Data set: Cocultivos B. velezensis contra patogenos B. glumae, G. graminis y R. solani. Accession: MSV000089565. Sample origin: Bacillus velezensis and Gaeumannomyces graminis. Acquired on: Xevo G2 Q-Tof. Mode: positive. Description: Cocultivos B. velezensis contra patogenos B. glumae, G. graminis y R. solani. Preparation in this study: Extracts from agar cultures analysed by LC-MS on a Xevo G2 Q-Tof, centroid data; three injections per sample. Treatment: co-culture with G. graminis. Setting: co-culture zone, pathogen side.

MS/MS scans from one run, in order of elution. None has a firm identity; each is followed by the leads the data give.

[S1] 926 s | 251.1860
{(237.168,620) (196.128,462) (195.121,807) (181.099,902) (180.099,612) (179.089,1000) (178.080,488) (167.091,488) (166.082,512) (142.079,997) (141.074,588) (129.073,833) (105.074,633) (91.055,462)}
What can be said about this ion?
Best ion formula, uncertain: C12H27O5+. This spectrum alone may not be enough to confirm it. Much of the strong signal is not assigned to this ion.

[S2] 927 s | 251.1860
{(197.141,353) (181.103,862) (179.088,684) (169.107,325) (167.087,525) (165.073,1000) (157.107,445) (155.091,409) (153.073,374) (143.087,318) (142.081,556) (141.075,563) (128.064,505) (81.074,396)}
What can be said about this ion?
No formula scored well. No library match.

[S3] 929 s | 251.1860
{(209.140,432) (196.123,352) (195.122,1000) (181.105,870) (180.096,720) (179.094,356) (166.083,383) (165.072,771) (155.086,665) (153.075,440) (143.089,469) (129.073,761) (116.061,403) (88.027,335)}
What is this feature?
Best ion formula, uncertain: C12H27O5+. This spectrum alone may not be enough to confirm it. Much of the strong signal is not assigned to this ion.

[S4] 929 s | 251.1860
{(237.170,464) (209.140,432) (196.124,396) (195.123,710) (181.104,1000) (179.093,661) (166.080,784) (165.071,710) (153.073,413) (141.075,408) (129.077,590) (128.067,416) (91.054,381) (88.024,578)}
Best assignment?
Mass differences fit C4H8 to 195.123. No formula scored well. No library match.

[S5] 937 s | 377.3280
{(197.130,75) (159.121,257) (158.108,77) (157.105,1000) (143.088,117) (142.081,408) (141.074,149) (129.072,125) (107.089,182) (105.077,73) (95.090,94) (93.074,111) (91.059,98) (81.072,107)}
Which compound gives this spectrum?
No formula scored well. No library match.

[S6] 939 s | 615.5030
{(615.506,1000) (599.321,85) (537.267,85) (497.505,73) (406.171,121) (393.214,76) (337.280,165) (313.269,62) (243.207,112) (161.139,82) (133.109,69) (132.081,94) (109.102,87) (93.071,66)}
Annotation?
Best ion formula, uncertain: C39H67O5+. A better scan would help confirm this.

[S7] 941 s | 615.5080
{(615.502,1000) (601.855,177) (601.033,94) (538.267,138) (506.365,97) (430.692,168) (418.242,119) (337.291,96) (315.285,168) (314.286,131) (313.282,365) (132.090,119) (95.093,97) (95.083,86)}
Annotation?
No formula scored well. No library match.

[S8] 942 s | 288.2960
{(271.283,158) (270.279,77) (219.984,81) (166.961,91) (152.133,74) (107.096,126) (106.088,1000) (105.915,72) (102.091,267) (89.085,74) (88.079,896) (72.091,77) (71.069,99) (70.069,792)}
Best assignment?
No formula scored well. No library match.

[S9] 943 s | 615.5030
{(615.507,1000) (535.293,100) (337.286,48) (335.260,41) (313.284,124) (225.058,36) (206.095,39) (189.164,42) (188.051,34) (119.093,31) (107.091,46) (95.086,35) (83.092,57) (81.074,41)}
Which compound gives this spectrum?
Fragments with one fitting formula: 95.086 C7H11+. No formula scored well. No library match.

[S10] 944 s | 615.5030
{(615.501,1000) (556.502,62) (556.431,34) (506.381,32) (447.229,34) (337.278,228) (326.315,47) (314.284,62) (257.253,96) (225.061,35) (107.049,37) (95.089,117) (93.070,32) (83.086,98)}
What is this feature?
Best ion formula, uncertain: C39H67O5+.

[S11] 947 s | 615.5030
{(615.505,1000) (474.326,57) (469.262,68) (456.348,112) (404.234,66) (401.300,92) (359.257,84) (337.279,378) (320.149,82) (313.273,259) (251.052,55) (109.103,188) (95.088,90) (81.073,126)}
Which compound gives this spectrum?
Best ion formula, uncertain: C39H67O5+. A better scan would help confirm this.

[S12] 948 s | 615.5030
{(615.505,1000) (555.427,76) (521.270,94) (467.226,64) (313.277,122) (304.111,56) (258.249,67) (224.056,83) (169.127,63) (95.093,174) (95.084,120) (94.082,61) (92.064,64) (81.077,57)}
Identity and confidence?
Best ion formula, uncertain: C39H67O5+. A better scan would help confirm this.

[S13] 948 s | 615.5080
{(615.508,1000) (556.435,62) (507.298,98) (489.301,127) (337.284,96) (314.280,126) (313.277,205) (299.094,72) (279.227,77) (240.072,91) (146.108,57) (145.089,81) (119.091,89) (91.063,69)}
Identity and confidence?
Mass differences fit C3H9N to 556.435. No formula scored well. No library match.

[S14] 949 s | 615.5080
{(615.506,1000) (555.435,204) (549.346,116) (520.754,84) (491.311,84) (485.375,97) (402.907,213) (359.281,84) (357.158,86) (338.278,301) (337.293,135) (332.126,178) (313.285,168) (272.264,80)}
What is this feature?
No formula scored well. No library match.

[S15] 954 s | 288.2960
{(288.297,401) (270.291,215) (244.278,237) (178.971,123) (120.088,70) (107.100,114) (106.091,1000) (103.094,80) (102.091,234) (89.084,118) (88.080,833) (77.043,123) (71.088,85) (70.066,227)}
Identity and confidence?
Fragments with one fitting formula: 70.066 C4H8N+. No formula scored well. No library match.

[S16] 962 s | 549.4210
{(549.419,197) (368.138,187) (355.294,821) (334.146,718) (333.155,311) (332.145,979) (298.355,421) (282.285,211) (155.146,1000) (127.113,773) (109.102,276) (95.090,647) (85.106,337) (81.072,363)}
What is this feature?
Fragments with one fitting formula: 127.113 C8H15O+, 109.102 C8H13+. No formula scored well. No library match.

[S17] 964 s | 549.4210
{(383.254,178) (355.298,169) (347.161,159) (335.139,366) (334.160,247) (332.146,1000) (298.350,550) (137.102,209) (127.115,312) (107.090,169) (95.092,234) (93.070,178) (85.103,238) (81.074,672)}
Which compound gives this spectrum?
Fragments with one fitting formula: 93.070 C7H9+, 85.103 C6H13+. No formula scored well. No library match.

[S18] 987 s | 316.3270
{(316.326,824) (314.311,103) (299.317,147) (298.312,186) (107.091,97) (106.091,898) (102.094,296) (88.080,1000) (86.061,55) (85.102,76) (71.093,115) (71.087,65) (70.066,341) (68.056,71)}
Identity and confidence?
Fragments with one fitting formula: 86.061 C4H8NO+, 85.102 C6H13+, 71.087 C5H11+, 70.066 C4H8N+. No formula scored well. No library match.

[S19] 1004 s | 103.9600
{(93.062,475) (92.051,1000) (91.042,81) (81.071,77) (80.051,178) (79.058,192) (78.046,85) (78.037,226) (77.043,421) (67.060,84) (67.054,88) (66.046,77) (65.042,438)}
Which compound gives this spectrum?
No formula scored well. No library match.
